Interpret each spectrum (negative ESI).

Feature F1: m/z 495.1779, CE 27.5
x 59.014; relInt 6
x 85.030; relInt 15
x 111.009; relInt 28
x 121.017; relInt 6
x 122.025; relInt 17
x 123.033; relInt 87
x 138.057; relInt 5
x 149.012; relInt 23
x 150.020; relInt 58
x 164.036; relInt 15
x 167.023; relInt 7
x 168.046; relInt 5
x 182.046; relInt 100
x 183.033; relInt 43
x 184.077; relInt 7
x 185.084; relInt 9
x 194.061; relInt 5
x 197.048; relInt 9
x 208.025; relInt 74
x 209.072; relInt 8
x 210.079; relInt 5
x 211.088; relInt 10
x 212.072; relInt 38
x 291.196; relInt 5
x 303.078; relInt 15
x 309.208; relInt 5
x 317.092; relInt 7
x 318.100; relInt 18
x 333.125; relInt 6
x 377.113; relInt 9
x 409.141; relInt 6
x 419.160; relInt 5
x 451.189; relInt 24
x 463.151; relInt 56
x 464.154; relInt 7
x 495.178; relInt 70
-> Losses from the precursor: CO2 to 451.189. Low-mass fragments fit 138.057 C7H8NO2-, 111.009 C5H3O3-, 85.030 C4H5O2-, 59.014 C2H3O2-. Formula candidates: C26H27N2O8- (97% of fragment height).

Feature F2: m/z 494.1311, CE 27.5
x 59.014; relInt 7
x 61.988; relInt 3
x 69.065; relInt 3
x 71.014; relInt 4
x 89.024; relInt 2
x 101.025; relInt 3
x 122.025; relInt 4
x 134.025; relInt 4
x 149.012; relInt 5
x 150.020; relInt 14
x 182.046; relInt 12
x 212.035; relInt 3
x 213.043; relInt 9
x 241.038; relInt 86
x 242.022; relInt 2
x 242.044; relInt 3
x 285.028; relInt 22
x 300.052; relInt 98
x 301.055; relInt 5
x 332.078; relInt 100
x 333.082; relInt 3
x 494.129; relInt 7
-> Tentatively COC(=O)c1ccc(O)c(OC)c1NC(=O)c1cc(O)ccc1OC1OC(CO)C(O)C(O)C1O or a related isomer (C22H25NO12, [M-H]-). Estimated probability 0.51.
Peaks:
  59.014 = C2H3O2-
  71.014 = C3H3O2-
  134.025 = C7H4NO2-
  150.020 = C7H4NO3-
  182.046 = C8H8NO4-
  241.038 = C13H7NO4-•
  300.052 = C15H10NO6- (C7H14O6 lost)
  332.078 = C16H14NO7- (C6H10O5 lost)
  494.129 = C22H24NO12- (precursor)

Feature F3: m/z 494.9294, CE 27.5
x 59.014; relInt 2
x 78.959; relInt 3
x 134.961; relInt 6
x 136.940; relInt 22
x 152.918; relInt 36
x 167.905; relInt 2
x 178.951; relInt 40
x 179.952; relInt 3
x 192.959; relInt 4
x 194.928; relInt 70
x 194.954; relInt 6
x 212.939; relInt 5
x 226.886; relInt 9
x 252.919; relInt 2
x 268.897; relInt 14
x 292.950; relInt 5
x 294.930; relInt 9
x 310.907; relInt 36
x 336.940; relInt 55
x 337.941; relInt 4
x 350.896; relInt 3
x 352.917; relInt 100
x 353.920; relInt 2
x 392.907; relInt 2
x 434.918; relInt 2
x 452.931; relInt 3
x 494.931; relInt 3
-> Likely inorganic or metal-containing ion. Estimated probability 0.80.

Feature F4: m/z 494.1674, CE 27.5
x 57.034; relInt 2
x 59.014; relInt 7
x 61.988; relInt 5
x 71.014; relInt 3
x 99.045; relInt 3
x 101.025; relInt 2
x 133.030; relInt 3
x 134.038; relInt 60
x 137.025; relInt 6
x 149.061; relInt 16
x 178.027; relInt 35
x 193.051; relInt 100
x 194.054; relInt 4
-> Formula candidates: C23H28NO11- (94% of fragment height). If right, neutral C23H29NO11, [M-H]-. Assuming C23H28NO11-: assigned ions: 193.051 C10H9O4-, 149.061 C9H9O2-, 137.025 C7H5O3-, 59.014 C2H3O2-.

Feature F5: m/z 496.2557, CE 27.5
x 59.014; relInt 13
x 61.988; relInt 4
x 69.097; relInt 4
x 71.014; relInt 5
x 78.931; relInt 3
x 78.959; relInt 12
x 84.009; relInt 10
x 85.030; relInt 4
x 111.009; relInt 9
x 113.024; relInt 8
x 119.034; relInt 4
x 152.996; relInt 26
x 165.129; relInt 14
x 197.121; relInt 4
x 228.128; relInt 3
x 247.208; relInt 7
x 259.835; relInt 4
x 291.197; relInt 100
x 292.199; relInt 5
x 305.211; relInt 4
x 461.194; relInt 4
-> Low-mass fragments fit 165.129 C11H17O-, 113.024 C5H5O3-, 111.009 C5H3O3-, 84.009 C3H2NO2-, 59.014 C2H3O2-.

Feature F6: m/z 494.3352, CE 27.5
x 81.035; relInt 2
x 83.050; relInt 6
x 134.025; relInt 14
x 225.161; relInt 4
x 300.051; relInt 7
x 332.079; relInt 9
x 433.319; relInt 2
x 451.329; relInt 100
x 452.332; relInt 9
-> Losses from the precursor: HNCO to 451.329. Low-mass fragments fit 83.050 C5H7O-.

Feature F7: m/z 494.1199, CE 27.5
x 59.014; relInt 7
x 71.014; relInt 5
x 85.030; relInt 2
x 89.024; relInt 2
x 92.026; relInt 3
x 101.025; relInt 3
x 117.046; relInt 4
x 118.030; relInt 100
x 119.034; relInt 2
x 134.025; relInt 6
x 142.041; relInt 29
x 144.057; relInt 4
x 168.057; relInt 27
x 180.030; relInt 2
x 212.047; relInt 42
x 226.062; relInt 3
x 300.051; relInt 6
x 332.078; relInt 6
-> Low-mass fragments fit 168.057 C10H6N3-, 71.014 C3H3O2-, 59.014 C2H3O2-. Formula candidates: C24H20N3O9- (100% of fragment height).

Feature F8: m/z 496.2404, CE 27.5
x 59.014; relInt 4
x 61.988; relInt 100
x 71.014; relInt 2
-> Formula candidates: C21H38NO12- (100% of fragment height).

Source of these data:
Source given for the study: Aconitum carmichaelii
Instrument: Q Exactive
Dataset: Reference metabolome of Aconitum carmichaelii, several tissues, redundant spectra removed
